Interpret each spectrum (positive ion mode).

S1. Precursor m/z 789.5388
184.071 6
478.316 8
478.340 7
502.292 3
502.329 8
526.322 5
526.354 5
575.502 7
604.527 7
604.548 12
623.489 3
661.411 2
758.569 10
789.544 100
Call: A weak lead: PS 35:3, C41H74NO10P, [M+NH4]+. (p = 0.59). tR 374 s.
Assigned peaks: m/z 478.316 C27H44NO6+; m/z 502.292 C25H45NO7P+; m/z 502.329 C26H49NO6P+; m/z 661.411 C34H62O10P+; m/z 789.544 C41H78N2O10P+ (precursor)

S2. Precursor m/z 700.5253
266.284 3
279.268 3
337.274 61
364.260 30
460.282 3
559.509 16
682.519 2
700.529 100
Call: A weak lead: PE O-34:3, C39H74NO7P, [M+H]+. (p = 0.58). tR 401 s.
Assigned peaks: m/z 266.284 C18H36N+; m/z 279.268 C19H35O+; m/z 337.274 C21H37O3+; m/z 364.260 C18H39NO4P+; m/z 460.282 C23H43NO6P+; m/z 559.509 C37H67O3+; m/z 700.529 C39H75NO7P+ (precursor)

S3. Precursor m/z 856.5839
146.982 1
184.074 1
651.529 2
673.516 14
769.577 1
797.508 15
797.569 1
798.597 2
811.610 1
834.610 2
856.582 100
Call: Ion C48H84NNaO8P+, likely [M+Na]+ of C48H84NO8P; structure open. Class: Glycerophospholipids. (p = 0.86). tR 406 s.
Assigned peaks: m/z 797.508 C45H75NaO8P+ loss of C3H9N; m/z 856.582 C48H84NNaO8P+ (precursor)

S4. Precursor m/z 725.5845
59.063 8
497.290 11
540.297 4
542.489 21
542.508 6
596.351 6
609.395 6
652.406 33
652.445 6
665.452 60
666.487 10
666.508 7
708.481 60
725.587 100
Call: The ion is C45H77N2O5+. This ion alone may not settle the call. tR 450 s.

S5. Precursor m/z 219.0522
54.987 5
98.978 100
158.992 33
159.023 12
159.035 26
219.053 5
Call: Likely metal adduct ion. (p = 0.60). tR 452 s.

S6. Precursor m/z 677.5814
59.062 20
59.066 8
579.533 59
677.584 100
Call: Best ion formula, uncertain: C41H77N2O5+. This ion alone may not settle the call. (p = 0.90). tR 458 s.
Assigned peaks: m/z 579.533 C37H71O4+ loss of C4H6N2O; m/z 677.584 C41H77N2O5+ (precursor)

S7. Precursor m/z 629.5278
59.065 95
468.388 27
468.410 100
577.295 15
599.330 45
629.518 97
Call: Best ion formula, uncertain: C39H74KO3+. This ion alone may not settle the call. tR 493 s.

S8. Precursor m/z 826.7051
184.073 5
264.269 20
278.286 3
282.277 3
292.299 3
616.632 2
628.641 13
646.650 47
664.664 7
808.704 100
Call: Best ion formula, uncertain: C49H97NO6P+. This ion alone may not settle the call. tR 510 s.

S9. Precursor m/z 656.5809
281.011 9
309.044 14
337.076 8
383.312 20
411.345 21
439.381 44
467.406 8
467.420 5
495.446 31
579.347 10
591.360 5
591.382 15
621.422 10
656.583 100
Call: The ion is C39H78NO6+. This scan alone may not settle the call. tR 519 s.

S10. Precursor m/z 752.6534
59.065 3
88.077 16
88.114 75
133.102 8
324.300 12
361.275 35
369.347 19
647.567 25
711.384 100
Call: Small ions: 133.102 C10H13+, 88.077 C4H10NO+. No formula scored well. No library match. tR 555 s.

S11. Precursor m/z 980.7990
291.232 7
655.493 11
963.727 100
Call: Best ion formula, uncertain: C54H110NO13+. The call may need more than this one scan. Much of the strong signal is not assigned to this ion. tR 574 s.

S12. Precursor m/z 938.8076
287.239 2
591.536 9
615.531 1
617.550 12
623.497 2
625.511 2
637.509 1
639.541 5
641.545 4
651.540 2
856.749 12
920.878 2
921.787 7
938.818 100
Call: Best ion formula, uncertain: C60H106NO6+. The selected precursor is its M+2 isotope peak. (p = 0.83). tR 629 s.

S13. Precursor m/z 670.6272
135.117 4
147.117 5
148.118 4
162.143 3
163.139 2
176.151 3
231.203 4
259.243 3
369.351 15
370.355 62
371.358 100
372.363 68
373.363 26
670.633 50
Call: Small ions: 147.117 C11H15+. Candidate ion formulas, none certain: C43H80N3O2+ (score 0.30, explains 64%). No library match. tR 639 s.

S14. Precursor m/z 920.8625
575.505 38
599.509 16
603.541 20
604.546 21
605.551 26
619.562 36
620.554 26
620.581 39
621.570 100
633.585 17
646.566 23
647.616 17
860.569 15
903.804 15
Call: Best ion formula, uncertain: C58H112NO6+. The selected precursor is its M+2 isotope peak. (p = 0.72). tR 647 s.

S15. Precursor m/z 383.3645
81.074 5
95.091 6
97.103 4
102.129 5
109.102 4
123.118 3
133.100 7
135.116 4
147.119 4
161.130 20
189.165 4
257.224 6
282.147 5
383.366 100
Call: Best ion formula, uncertain: C28H47+. This scan alone may not settle the call. tR 648 s.

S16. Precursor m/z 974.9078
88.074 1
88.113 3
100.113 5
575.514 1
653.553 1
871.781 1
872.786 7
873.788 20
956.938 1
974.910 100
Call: Small ions: 100.113 C6H14N+, 88.113 C5H14N+. No formula scored well. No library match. tR 650 s.

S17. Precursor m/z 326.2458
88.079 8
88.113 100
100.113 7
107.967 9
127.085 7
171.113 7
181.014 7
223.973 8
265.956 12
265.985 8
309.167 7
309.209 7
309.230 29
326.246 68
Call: Small ions: 100.113 C6H14N+, 88.113 C5H14N+. No formula scored well. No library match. tR 756 s.

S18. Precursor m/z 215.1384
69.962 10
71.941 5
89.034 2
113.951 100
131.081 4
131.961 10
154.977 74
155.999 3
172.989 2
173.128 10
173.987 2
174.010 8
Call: Best ion formula, uncertain: C10H19N2O3+. This ion alone may not settle the call. Much of the strong signal is not assigned to this ion. tR 784 s.

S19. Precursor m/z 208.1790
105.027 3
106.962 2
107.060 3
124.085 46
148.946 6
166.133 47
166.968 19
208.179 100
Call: Mass differences fit C3H6 to 166.133. Small ions: 107.060 C6H7N2+. No formula scored well. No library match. tR 786 s.

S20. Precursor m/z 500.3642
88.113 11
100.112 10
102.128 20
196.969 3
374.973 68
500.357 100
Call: Small ions: 102.128 C6H16N+, 100.112 C6H14N+, 88.113 C5H14N+. No formula scored well. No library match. tR 801 s.

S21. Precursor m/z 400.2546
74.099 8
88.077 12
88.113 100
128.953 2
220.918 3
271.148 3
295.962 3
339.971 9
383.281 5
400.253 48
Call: Small ions: 88.113 C5H14N+, 88.077 C4H10NO+. Candidate ion formulas, none certain: C17H38NO9+ (score 0.14, explains 42%). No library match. tR 866 s.

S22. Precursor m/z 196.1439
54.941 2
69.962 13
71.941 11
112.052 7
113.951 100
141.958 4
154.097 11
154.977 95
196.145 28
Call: Best ion formula, uncertain: C10H18N3O+. This ion alone may not settle the call. Much of the strong signal is not assigned to this ion. tR 901 s.

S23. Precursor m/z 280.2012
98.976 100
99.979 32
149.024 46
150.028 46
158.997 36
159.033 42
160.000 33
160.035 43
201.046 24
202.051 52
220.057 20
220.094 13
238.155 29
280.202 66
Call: Mass differences fit C3H6 to 238.155. No formula scored well. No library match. tR 965 s.

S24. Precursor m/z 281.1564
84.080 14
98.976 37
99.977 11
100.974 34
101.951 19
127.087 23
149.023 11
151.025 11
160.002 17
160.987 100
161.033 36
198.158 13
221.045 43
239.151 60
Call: Small ions: 84.080 C5H10N+. No formula scored well. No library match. tR 1011 s.

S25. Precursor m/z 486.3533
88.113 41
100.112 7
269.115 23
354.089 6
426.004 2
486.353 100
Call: Small ions: 100.112 C6H14N+, 88.113 C5H14N+. No formula scored well. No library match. tR 1019 s.

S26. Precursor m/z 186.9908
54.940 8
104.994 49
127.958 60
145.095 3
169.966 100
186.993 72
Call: Likely inorganic or metal-containing ion. (p = 0.80). tR 1032 s.

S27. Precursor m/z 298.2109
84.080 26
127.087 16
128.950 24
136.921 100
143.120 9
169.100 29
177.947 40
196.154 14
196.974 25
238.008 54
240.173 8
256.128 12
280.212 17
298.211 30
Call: Small ions: 84.080 C5H10N+. No formula scored well. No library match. tR 1072 s.

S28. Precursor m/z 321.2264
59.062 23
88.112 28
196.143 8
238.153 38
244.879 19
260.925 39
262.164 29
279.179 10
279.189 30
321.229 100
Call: Mass differences fit C3H6 to 279.179. Small ions: 88.112 C5H14N+, 59.062 C2H7N2+. No formula scored well. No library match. tR 1072 s.

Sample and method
Source: Homo sapiens
Study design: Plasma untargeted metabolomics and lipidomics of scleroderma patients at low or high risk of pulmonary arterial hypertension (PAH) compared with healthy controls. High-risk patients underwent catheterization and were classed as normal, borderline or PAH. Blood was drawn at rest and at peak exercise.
Treatment: rest
Method: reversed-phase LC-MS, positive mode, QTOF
Clinical group: scleroderma with PAH
Material: plasma
Study: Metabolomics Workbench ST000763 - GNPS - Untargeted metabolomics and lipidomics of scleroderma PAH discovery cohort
